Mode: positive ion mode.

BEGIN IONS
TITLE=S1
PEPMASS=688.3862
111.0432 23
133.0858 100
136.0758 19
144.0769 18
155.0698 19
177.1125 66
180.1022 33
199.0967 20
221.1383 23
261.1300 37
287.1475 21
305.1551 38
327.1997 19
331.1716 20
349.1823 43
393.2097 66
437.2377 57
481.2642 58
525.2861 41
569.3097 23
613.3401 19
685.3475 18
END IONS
Low-mass fragments fit 136.0758 C8H10NO+. Possible markers: 136.0758 (tyrosine immonium). tR 296 s.

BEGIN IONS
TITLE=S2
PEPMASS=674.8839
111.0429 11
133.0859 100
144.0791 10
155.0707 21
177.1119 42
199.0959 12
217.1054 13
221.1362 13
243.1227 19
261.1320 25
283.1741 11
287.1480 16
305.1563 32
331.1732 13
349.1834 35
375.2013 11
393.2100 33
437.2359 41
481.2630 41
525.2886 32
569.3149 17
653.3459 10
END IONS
Low-mass fragments fit 155.0707 C8H11O3+, 133.0859 C6H13O3+. Possible markers: 133.0859 (polyethylene glycol unit). tR 297 s.

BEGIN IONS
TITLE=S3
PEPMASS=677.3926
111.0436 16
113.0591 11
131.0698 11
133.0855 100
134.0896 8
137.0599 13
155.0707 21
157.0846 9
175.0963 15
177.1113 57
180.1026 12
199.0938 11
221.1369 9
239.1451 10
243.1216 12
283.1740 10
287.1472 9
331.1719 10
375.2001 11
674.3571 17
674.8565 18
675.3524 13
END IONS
Low-mass fragments fit 155.0707 C8H11O3+. tR 301 s.

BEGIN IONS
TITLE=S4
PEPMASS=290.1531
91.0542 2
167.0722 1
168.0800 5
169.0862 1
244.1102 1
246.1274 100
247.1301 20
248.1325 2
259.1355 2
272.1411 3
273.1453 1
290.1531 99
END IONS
Best ion formula, uncertain: C20H20NO+. tR 303 s.
Peaks: 168.0800: C12H10N+; 246.1274: C18H16N+ (C2H4O lost); 290.1531: precursor

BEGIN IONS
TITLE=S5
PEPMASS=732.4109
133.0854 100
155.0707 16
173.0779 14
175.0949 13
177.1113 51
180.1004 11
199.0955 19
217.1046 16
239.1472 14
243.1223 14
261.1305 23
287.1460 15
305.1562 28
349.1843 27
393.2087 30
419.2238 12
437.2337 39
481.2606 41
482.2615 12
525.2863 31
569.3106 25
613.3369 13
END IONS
Low-mass fragments fit 155.0707 C8H11O3+. tR 305 s.

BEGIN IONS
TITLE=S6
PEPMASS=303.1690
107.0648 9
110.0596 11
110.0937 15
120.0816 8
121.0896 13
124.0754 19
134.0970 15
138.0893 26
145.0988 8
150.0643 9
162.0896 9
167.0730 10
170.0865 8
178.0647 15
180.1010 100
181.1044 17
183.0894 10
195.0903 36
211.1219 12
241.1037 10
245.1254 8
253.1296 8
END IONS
Likely formula C17H22N2O3 ([M+H]+, ion C17H23N2O3+). A better scan would help confirm this. tR 306 s.
Peaks: 110.0596: C6H8NO+; 124.0754: C7H10NO+; 134.0970: C9H12N+; 167.0730: C12H9N+•; 180.1010: C10H14NO2+; 211.1219: C14H15N2+ (C3H8O3 lost)

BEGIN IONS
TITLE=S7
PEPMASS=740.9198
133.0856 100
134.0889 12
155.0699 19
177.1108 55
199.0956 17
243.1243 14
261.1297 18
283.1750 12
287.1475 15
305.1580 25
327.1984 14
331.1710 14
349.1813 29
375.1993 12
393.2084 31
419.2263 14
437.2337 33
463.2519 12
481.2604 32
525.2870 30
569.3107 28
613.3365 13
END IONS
Unknown. tR 307 s.

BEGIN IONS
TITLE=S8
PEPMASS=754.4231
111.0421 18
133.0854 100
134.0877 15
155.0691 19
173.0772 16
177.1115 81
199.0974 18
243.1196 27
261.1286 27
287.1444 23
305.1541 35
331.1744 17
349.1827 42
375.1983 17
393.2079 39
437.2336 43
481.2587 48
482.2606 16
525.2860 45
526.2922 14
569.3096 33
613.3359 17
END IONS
No annotation. tR 308 s.

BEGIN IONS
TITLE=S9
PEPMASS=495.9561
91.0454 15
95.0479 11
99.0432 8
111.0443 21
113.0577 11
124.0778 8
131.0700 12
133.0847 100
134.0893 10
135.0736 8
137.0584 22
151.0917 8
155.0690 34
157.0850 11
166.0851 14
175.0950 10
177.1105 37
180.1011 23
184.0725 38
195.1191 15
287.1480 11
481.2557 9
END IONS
Low-mass fragments fit 111.0443 C6H7O2+. tR 309 s.

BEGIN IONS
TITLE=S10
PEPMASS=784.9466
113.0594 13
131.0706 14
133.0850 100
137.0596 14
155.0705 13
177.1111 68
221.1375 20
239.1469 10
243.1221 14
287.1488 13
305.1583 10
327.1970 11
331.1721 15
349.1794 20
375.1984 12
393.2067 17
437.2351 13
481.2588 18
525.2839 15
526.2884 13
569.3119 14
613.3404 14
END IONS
Low-mass fragments fit 155.0705 C8H11O3+, 131.0706 C6H11O3+. tR 313 s.

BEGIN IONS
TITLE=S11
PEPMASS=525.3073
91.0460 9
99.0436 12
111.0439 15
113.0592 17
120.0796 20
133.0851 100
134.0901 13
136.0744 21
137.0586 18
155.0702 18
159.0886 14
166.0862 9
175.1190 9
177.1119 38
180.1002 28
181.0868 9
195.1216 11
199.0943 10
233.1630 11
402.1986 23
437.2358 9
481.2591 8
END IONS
Low-mass fragments fit 155.0702 C8H11O3+. tR 314 s.

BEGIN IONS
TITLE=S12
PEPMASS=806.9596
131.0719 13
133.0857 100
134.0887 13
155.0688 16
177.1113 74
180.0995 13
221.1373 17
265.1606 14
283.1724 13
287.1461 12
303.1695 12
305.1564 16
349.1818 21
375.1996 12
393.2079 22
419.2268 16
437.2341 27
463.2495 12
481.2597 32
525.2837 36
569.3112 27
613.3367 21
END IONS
No confident match or formula. tR 315 s.

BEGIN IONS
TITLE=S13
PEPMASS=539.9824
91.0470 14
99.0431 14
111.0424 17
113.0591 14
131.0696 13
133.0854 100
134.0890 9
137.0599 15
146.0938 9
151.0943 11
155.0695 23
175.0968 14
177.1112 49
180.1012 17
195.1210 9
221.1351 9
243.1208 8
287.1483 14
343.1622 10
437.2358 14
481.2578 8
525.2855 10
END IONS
No confident match or formula. tR 316 s.

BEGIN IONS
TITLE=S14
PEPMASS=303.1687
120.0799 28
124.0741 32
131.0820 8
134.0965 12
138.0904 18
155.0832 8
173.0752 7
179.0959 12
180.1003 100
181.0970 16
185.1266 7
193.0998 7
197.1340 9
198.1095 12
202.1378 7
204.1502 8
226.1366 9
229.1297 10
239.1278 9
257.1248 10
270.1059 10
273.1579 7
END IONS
Best ion formula, uncertain: C17H23N2O3+. A better scan would help confirm this. tR 317 s.

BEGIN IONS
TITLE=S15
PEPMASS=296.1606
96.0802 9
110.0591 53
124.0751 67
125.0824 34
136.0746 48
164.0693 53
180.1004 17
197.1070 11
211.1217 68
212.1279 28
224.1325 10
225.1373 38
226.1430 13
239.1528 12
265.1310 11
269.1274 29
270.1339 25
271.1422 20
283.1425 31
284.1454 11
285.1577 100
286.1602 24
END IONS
Low-mass fragments fit 96.0802 C6H10N+. tR 319 s.

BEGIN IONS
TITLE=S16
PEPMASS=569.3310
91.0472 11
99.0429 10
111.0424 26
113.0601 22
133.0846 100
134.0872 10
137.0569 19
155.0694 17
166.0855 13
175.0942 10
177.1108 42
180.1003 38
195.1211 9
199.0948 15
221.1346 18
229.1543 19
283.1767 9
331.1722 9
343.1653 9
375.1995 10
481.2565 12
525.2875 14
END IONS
Best ion formula, uncertain: C26H45N6O8+. The call may need more than this one scan. tR 321 s.
Peaks: 111.0424: C4H5N3O+•; 113.0601: C6H9O2+; 155.0694: C8H11O3+; 166.0855: C9H12NO2+; 180.1003: C8H12N4O+•; 199.0948: C8H13N3O3+•; 221.1346: C6H17N6O3+; 229.1543: C11H21N2O3+; 283.1767: C13H23N4O3+; 331.1722: C12H23N6O5+

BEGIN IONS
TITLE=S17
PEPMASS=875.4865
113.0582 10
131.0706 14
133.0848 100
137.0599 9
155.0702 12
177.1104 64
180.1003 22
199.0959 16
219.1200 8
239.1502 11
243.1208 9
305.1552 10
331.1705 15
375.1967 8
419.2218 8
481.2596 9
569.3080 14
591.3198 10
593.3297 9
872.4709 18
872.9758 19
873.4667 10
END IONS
Best ion formula, uncertain: C40H75O20+. tR 323 s.

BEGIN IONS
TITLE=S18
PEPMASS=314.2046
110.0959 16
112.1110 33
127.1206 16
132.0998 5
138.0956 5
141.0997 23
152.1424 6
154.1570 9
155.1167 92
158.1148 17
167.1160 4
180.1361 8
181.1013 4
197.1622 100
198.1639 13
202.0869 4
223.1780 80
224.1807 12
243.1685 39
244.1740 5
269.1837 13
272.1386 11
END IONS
Losses from the precursor: CH3NO to 269.1837. Low-mass fragments fit 152.1424 C10H18N+, 112.1110 C7H14N+, 110.0959 C7H12N+. tR 335 s.

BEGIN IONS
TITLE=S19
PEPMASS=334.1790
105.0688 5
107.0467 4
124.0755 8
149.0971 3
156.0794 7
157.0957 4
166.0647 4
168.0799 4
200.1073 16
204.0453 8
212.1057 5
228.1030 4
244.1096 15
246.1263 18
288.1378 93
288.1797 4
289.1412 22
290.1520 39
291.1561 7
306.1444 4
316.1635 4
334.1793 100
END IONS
Losses from the precursor: C2H6O to 288.1378. Low-mass fragments fit 105.0688 C8H9+. Ranked ion formulas (unconfirmed): C14H28N3O4S+ (score 0.11, explains 69%). tR 339 s.

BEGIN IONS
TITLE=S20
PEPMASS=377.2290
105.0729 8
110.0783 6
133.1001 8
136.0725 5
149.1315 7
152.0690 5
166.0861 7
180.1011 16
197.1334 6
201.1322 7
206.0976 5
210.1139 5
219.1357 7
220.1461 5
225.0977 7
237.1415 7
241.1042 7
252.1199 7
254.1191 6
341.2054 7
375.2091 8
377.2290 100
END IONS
Low-mass fragments fit 149.1315 C11H17+, 133.1001 C10H13+. tR 340 s.

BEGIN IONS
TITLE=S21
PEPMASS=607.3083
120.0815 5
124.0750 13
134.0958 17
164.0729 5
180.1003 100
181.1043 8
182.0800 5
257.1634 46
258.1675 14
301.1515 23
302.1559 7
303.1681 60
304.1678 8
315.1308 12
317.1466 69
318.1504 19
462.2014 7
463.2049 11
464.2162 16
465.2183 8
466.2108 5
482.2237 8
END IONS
Likely formula C33H42N4O7 ([M+H]+, ion C33H43N4O7+). tR 342 s.
Peaks: 120.0815: C8H10N+; 124.0750: C7H10NO+; 134.0958: C9H12N+; 180.1003: C8H12N4O+•; 182.0800: C9H12NO3+; 257.1634: C16H21N2O+; 303.1681: C17H23N2O3+; 304.1678: C21H22NO+; 462.2014: C26H28N3O5+; 464.2162: C26H30N3O5+

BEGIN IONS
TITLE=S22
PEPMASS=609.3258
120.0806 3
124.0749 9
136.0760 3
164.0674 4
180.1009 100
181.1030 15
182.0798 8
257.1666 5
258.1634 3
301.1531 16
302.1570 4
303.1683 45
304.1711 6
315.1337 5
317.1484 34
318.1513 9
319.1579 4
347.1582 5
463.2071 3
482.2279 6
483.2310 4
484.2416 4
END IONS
Likely formula C33H44N4O7 ([M+H]+, ion C33H45N4O7+). tR 343 s.
Structure candidates for C33H44N4O7 [M+H]+, most likely first: CCC1=C(C)C(Cc2[nH]c(Cc3[nH]c(CC4NC(=O)C(C)=C4CCO)c(C)c3CCC(=O)O)c(CCC(=O)O)c2C)NC1=O 30%; CC=C1C(=O)NC(Cc2[nH]c(Cc3[nH]c(=CC4NC(=O)C(C)C4CC)c(=CO)c3CCC(=O)O)c(CCC(=O)O)c2C)C1C 4%; CCC1C(=O)NC(Cc2[nH]c(Cc3[nH]c(C=C4NC(=O)C(C)C4CC)c(C)c3CCC(=O)O)c(CCC(=O)O)c2C)C1=CO 4%; other 62%
Peaks: 124.0749: C7H10NO+; 180.1009: C10H14NO2+; 301.1531: C17H21N2O3+; 303.1683: C17H23N2O3+; 315.1337: C17H19N2O4+; 317.1484: C17H21N2O4+; 347.1582: C18H23N2O5+; 482.2279: C26H32N3O6+; 484.2416: C26H34N3O6+

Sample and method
The study covers: Homo sapiens, Rattus norvegicus
Mass spectrometer: maXis
Preparation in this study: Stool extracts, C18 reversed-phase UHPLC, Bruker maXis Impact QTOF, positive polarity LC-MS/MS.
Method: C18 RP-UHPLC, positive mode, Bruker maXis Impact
Material: stool
Study: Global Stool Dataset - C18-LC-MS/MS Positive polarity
